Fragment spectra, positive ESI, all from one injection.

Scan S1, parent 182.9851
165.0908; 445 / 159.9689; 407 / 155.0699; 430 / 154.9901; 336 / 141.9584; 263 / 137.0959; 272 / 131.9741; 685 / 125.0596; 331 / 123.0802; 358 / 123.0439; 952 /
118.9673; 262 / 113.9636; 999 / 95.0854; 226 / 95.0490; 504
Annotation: Reads as iron adduct ion (FeC5H7N2O2+). A better scan would help confirm this. (p = 0.92). tR 327 s.

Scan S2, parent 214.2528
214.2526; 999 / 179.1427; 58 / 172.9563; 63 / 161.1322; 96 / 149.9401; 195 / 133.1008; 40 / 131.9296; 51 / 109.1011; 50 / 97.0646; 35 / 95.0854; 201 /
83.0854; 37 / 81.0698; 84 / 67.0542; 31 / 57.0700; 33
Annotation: Best ion formula, uncertain: C14H32N+. tR 329 s.

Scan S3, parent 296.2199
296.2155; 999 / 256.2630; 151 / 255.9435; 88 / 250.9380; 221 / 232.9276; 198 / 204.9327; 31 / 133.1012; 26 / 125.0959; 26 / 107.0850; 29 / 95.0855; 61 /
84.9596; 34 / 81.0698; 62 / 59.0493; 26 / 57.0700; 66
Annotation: Small ions: 125.0959 C8H13O+, 107.0850 C8H11+, 95.0855 C7H11+, 81.0698 C6H9+, 59.0493 C3H7O+, 57.0700 C4H9+. Formula: undetermined. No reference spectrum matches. tR 329 s.

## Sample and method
MS platform: Q Exactive
Study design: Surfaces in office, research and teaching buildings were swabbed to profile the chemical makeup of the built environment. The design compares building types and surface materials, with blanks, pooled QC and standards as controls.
Run type: blank
Method: C18 positive ESI Q Exactive Plus
Title: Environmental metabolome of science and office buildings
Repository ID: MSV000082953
